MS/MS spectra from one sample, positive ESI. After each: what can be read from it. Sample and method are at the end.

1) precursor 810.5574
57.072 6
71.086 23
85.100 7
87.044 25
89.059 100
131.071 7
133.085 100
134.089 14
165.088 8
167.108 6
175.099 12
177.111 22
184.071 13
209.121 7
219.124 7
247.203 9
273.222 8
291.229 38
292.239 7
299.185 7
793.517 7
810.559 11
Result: [M+NH4]+ of C41H76O14; a weak lead is CCCCCCCCCc1ccc(OCCOCCOCCOCCOCCOCCOCCOCCOCCOCCOCCOCCOCCO)cc1 or something close to it. Estimated probability 0.52. tR 928 s.
Annotated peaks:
810.559 = precursor
299.185 = C16H27O5+
273.222 = C19H29O+
219.124 = C10H19O5+
175.099 = C11H13NO+•
133.085 = C6H13O3+
131.071 = C6H11O3+
89.059 = C4H9O2+
87.044 = C4H7O2+
71.086 = C5H11+
Ranked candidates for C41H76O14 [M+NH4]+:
23% CCCCCCCCCc1ccc(OCCOCCOCCOCCOCCOCCOCCOCCOCCOCCOCCOCCOCCO)cc1
5% CCCCCCC(C)(C)c1ccc(OCCOCCOCCOCCOCCOCCOCCOCCOCCOCCOCCOCCOCCO)cc1
5% CCC(C)CCC(CC)c1ccc(OCCOCCOCCOCCOCCOCCOCCOCCOCCOCCOCCOCCOCCO)cc1
3% CCCCCC(C)(CC)c1ccc(OCCOCCOCCOCCOCCOCCOCCOCCOCCOCCOCCOCCOCCO)cc1
64% none of these

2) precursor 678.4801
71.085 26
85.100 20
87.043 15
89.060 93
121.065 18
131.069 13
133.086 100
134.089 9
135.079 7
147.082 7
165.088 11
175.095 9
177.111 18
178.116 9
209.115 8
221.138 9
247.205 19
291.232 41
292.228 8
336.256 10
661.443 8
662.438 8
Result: [M+NH4]+ of C35H64O11; a weak lead is CCCCCCCCCc1ccc(OCCOCCOCCOCCOCCOCCOCCOCCOCCOCCO)cc1 or something close to it. Estimated probability 0.52. tR 930 s.
Annotated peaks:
292.228 = C18H30NO2+
291.232 = C19H31O2+
247.205 = C17H27O+
221.138 = C10H21O5+
175.095 = C8H15O4+
135.079 = C9H11O+
133.086 = C6H13O3+
121.065 = C8H9O+
89.060 = C4H9O2+
87.043 = C4H7O2+
85.100 = C6H13+
71.085 = C5H11+
Ranked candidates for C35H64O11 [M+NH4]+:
17% CCCCCCCCCc1ccc(OCCOCCOCCOCCOCCOCCOCCOCCOCCOCCO)cc1
14% CCCCCCC(C)(C)c1ccc(OCCOCCOCCOCCOCCOCCOCCOCCOCCOCCO)cc1
6% CC(C)CC(C)CC(C)c1ccc(OCCOCCOCCOCCOCCOCCOCCOCCOCCOCCO)cc1
63% none of these

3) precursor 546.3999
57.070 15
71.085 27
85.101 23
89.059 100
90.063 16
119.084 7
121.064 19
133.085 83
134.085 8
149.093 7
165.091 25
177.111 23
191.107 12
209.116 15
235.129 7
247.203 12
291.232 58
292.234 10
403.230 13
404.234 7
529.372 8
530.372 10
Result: [M+NH4]+ of C29H52O8; a weak lead is CCCCCCCCCc1ccc(OCCOCCOCCOCCOCCOCCOCCO)cc1 or something close to it. Likely class: Benzene and substituted derivatives. Estimated probability 0.52. tR 934 s.
Annotated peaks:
529.372 = C29H53O8+ (loss of NH3)
403.230 = C20H35O8+ (loss of C9H21N)
291.232 = C19H31O2+
209.116 = C12H17O3+
191.107 = C12H15O2+
165.091 = C10H13O2+
121.064 = C8H9O+
85.101 = C6H13+
71.085 = C5H11+
57.070 = C4H9+
Ranked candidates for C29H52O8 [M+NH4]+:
22% CCCCCCCCCc1ccc(OCCOCCOCCOCCOCCOCCOCCO)cc1
18% CCCCCCC(C)(C)c1ccc(OCCOCCOCCOCCOCCOCCOCCO)cc1
60% none of these

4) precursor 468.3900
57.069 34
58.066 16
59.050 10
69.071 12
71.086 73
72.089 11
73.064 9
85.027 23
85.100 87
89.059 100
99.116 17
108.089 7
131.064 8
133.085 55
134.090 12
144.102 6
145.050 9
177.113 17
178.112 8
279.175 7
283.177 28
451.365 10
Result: [M+NH4]+ of C24H50O7; a weak lead is Hexaethylene glycol monododecyl ether, CCCCCCCCCCCCOCCOCCOCCOCCOCCOCCO or something close to it. Likely class: Organooxygen compounds. Estimated probability 0.52. tR 937 s.
Annotated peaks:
145.050 = C6H9O4+
99.116 = C7H15+
85.100 = C6H13+
85.027 = C4H5O2+
73.064 = C4H9O+
71.086 = C5H11+
69.071 = C5H9+
59.050 = C3H7O+
57.069 = C4H9+
Ranked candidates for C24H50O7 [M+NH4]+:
33% Hexaethylene glycol monododecyl ether, CCCCCCCCCCCCOCCOCCOCCOCCOCCOCCO
67% none of these

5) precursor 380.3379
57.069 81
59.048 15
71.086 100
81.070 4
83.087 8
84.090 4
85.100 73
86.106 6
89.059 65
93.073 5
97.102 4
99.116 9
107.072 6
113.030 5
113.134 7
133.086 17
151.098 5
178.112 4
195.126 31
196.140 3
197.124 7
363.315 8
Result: [M+NH4]+ of C20H42O5; a weak lead is 3,6,9,12-Tetraoxatetracosan-1-ol, CCCCCCCCCCCCOCCOCCOCCOCCO or something close to it. Likely class: Organooxygen compounds. Estimated probability 0.54. tR 941 s.
Annotated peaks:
99.116 = C7H15+
71.086 = C5H11+
57.069 = C4H9+
Ranked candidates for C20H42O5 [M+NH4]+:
54% 3,6,9,12-Tetraoxatetracosan-1-ol, CCCCCCCCCCCCOCCOCCOCCOCCO
12% 2-[2-[2-[2-(3-methylundecoxy)ethoxy]ethoxy]ethoxy]ethanol, CCCCCCCCC(C)CCOCCOCCOCCOCCO
3% 2-[2-[2-[2-(4-methylundecoxy)ethoxy]ethoxy]ethoxy]ethanol, CCCCCCCC(C)CCCOCCOCCOCCOCCO
31% none of these

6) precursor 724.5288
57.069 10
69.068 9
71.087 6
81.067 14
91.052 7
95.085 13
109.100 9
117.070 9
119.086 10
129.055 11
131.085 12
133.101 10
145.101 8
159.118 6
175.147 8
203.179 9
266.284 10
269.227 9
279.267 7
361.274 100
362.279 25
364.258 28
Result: Ion C41H75NO7P+, likely [M+H]+ of C41H74NO7P; structure open. Likely class: Glycerophospholipids. Estimated probability 0.85. tR 946 s.
Annotated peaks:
361.274 = C23H37O3+
279.267 = C19H35O+
269.227 = C20H29+
266.284 = C18H36N+
203.179 = C15H23+
175.147 = C13H19+
145.101 = C11H13+
133.101 = C10H13+
131.085 = C10H11+
129.055 = C6H9O3+
119.086 = C9H11+
117.070 = C9H9+
95.085 = C7H11+
57.069 = C4H9+

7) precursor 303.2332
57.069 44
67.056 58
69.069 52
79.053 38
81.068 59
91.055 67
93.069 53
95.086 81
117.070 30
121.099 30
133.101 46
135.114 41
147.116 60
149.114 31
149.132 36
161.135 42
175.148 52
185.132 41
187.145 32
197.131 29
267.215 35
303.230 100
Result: The ion is C20H31O2+. tR 948 s.

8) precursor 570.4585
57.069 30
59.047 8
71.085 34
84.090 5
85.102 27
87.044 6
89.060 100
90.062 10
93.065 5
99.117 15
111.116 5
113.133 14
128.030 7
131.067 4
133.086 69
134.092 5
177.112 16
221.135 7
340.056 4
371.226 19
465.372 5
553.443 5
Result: [M+NH4]+ of C29H60O9; a weak lead is CCCCCCCCCCCCCOCCOCCOCCOCCOCCOCCOCCOCCO or something close to it. Likely class: Organooxygen compounds. Estimated probability 0.52. tR 955 s.
Annotated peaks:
371.226 = C16H35O9+ (loss of C13H29N)
177.112 = C8H17O4+
133.086 = C6H13O3+
113.133 = C8H17+
111.116 = C8H15+
99.117 = C7H15+
89.060 = C4H9O2+
87.044 = C4H7O2+
85.102 = C6H13+
71.085 = C5H11+
57.069 = C4H9+
Ranked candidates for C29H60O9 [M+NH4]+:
41% CCCCCCCCCCCCCOCCOCCOCCOCCOCCOCCOCCOCCO
10% CC(C)CCCCCCCCCCOCCOCCOCCOCCOCCOCCOCCOCCO
49% none of these

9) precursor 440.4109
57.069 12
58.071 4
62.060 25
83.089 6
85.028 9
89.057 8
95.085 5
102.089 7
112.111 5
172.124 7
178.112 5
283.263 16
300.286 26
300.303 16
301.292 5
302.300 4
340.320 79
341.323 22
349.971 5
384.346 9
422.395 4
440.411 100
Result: Ion formula probably C27H54NO3+. Estimated probability 0.80. tR 956 s.
Annotated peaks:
440.411 = precursor
384.346 = C23H46NO3+ (loss of C4H8)
340.320 = C21H42NO2+ (loss of C6H12O)
283.263 = C18H35O2+ (loss of C9H19NO)
112.111 = C7H14N+
95.085 = C7H11+
85.028 = C4H5O2+
62.060 = C2H8NO+
57.069 = C4H9+

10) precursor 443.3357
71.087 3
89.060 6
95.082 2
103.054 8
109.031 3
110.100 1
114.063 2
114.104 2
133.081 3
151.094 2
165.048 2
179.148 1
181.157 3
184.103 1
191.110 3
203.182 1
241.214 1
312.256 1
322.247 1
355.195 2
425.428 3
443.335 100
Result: Ion formula probably C23H48NaO6+. This ion alone may not settle the call. tR 960 s.

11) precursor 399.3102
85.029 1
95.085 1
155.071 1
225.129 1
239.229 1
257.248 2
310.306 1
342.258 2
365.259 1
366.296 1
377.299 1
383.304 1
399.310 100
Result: The ion is C21H44NaO5+. This ion alone may not settle the call. tR 962 s.

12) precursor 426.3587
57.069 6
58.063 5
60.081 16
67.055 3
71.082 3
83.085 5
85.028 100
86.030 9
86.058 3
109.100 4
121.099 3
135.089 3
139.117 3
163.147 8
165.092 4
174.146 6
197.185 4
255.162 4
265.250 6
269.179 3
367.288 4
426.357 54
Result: Fragments with one fitting formula: 85.028 C4H5O2+, 83.085 C6H11+, 60.081 C3H10N+, 57.069 C4H9+. Possible markers: 85.028 (the acylcarnitine marker). Ranked ion formulas (unconfirmed): C25H48NO4+ (39% of fragment height). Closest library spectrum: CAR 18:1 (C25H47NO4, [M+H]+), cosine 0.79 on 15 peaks; too weak to name it. tR 963 s.

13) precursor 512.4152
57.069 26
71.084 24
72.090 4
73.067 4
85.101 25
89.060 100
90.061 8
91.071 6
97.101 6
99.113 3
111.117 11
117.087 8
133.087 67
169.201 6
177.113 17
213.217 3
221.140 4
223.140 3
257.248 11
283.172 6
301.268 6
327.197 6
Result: [M+NH4]+ of C26H54O8; a weak lead is Dodecylheptaglycol, CCCCCCCCCCCCOCCOCCOCCOCCOCCOCCOCCO or something close to it. Likely class: Organooxygen compounds. Estimated probability 0.52. tR 966 s.
Annotated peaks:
257.248 = C16H33O2+
133.087 = C6H13O3+
111.117 = C8H15+
97.101 = C7H13+
89.060 = C4H9O2+
85.101 = C6H13+
57.069 = C4H9+
Ranked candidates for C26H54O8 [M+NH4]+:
32% Dodecylheptaglycol, CCCCCCCCCCCCOCCOCCOCCOCCOCCOCCOCCO
68% none of these

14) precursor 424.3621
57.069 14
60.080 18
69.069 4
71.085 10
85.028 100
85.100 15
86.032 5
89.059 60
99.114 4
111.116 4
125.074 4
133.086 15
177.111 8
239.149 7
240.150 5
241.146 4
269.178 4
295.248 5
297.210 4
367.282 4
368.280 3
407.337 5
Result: [M+NH4]+ of C22H46O6; a weak lead is Laureth-5, CCCCCCCCCCCCOCCOCCOCCOCCOCCO or something close to it. Likely class: Organooxygen compounds. Estimated probability 0.65. tR 966 s.
Annotated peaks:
407.337 = C22H47O6+ (loss of NH3)
239.149 = C10H23O6+ (loss of C12H27N)
111.116 = C8H15+
85.100 = C6H13+
85.028 = C4H5O2+
71.085 = C5H11+
57.069 = C4H9+
Ranked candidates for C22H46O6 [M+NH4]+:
65% Laureth-5, CCCCCCCCCCCCOCCOCCOCCOCCOCCO
35% none of these

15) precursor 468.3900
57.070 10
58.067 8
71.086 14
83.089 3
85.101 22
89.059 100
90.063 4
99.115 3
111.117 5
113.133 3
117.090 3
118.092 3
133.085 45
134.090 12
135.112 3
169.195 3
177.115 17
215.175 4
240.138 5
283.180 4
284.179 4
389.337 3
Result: [M+NH4]+ of C24H50O7; a weak lead is Hexaethylene glycol monododecyl ether, CCCCCCCCCCCCOCCOCCOCCOCCOCCOCCO or something close to it. Likely class: Organooxygen compounds. Estimated probability 0.52. tR 967 s.
Annotated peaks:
177.115 = C11H15NO+•
111.117 = C8H15+
85.101 = C6H13+
71.086 = C5H11+
57.070 = C4H9+
Ranked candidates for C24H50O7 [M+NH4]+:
33% Hexaethylene glycol monododecyl ether, CCCCCCCCCCCCOCCOCCOCCOCCOCCOCCO
67% none of these

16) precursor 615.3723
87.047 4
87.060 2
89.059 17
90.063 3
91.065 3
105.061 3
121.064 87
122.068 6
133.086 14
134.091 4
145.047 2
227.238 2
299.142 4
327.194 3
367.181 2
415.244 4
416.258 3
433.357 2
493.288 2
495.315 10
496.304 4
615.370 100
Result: Fragments with one fitting formula: 133.086 C6H13O3+, 89.059 C4H9O2+. Possible markers: 133.086 (polyethylene glycol unit), 89.059 (polyethylene glycol unit). No formula scored well. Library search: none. tR 982 s.

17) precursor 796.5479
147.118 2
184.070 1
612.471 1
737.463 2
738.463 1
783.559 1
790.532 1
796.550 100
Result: Ion formula probably C42H80NNaO9P+. Estimated probability 0.61. tR 985 s.
Annotated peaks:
796.550 = precursor
738.463 = C38H70NNaO9P+ (loss of C4H10)
147.118 = C11H15+

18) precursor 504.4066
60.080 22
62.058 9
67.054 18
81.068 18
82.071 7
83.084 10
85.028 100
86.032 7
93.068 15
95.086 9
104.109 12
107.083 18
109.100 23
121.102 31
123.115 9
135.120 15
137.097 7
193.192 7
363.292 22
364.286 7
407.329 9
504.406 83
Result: Fragments with one fitting formula: 137.097 C9H13O+, 121.102 C9H13+, 95.086 C7H11+, 85.028 C4H5O2+, 67.054 C5H7+, 60.080 C3H10N+. Possible markers: 85.028 (the acylcarnitine marker). No formula scored well. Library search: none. tR 990 s.

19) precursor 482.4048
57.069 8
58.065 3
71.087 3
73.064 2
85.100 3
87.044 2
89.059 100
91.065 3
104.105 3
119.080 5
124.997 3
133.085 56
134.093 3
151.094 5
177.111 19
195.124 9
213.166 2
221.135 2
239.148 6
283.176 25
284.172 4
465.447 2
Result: Ion C25H56NO7+, likely [M+NH4]+ of C25H52O7; structure open. Estimated probability 0.81. tR 991 s.
Annotated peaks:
284.172 = C11H26NO7+ (loss of C14H30)
283.176 = C12H27O7+ (loss of C13H29N)
239.148 = C10H23O6+
57.069 = C4H9+
Ranked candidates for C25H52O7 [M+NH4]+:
13% CCCCCCCCCCCCCOCCOCCOCCOCCOCCOCCO
7% CCCCCCCCCCCC(C)OCCOCCOCCOCCOCCOCCO (in silico)
80% none of these

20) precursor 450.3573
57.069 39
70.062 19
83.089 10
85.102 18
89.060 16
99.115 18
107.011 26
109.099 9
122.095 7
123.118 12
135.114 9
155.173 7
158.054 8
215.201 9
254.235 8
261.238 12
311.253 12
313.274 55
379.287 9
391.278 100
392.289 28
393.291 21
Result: Fragments with one fitting formula: 89.060 C4H9O2+, 85.102 C6H13+, 57.069 C4H9+. Possible markers: 89.060 (polyethylene glycol unit). No formula scored well. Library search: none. tR 999 s.

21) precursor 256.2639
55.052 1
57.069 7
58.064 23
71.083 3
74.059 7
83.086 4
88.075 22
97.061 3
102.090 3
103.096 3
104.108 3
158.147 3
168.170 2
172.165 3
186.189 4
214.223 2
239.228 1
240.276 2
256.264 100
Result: Ion C16H34NO+, likely [M+H]+ of C16H33NO; structure open. tR 1042 s.

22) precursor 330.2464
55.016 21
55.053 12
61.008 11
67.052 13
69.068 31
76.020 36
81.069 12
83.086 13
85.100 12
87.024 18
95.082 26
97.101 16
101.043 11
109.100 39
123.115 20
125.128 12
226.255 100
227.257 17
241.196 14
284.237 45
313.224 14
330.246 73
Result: Fragments with one fitting formula: 97.101 C7H13+, 83.086 C6H11+, 55.053 C4H7+. No formula scored well. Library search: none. tR 1060 s.

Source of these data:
Acquired on: 6545 Q-TOF LC/MS
Run type: pooled QC
Project: Metabolomics Workbench ST001610 - GNPS Control (DMSO 0.1%; v/v) and 10 uM DRB18 treated A549 lung cancer cells in vitro for 48 hours
